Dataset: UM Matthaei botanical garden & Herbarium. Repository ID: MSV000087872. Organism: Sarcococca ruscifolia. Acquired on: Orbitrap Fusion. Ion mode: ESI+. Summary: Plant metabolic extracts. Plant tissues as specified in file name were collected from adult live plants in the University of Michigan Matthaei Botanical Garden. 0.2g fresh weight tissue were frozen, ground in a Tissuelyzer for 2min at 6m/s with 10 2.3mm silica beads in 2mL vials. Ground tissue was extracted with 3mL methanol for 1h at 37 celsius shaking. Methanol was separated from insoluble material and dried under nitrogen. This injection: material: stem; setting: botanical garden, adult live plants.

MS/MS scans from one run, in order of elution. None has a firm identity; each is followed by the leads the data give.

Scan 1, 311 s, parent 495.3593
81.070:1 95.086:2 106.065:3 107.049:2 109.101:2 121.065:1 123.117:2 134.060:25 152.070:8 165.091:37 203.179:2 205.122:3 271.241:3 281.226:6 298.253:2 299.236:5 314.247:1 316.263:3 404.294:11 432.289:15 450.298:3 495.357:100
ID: Best ion formula, uncertain: C31H47N2O3+.
Peak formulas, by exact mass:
m/z 495.357 C31H47N2O3+ precursor
m/z 432.289 C29H38NO2+ (C2H9NO lost)
m/z 404.294 C28H38NO+ (C3H9NO2 lost)
m/z 316.263 C21H34NO+
m/z 299.236 C21H31O+
m/z 298.253 C21H32N+
m/z 281.226 C21H29+
m/z 271.241 C20H31+
m/z 205.122 C13H17O2+
m/z 203.179 C15H23+
m/z 165.091 C10H13O2+
m/z 152.070 C8H10NO2+
m/z 134.060 C8H8NO+
m/z 123.117 C9H15+
m/z 109.101 C8H13+
m/z 107.049 C7H7O+
m/z 106.065 C7H8N+
m/z 95.086 C7H11+

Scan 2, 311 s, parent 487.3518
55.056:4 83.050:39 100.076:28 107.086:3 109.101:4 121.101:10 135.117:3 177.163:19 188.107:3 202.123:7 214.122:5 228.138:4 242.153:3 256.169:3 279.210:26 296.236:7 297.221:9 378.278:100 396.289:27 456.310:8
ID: C29H47N2O4+; most likely C29H46N2O4 as [M+H]+. No structure assigned. Likely class: Steroids and steroid derivatives.
Peak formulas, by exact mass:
m/z 456.310 C28H42NO4+ (CH5N lost)
m/z 396.289 C26H38NO2+ (C3H9NO2 lost)
m/z 378.278 C26H36NO+
m/z 297.221 C21H29O+
m/z 296.236 C21H30N+
m/z 279.210 C21H27+
m/z 228.138 C15H18NO+
m/z 214.122 C14H16NO+
m/z 202.123 C13H16NO+
m/z 177.163 C13H21+
m/z 121.101 C9H13+
m/z 100.076 C5H10NO+
m/z 83.050 C5H7O+

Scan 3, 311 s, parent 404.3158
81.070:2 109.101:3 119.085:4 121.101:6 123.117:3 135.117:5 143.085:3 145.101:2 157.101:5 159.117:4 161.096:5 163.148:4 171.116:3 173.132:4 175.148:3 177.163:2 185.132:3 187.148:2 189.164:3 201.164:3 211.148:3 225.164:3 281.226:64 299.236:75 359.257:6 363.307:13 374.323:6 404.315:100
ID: Best ion formula, uncertain: C25H42NO3+.
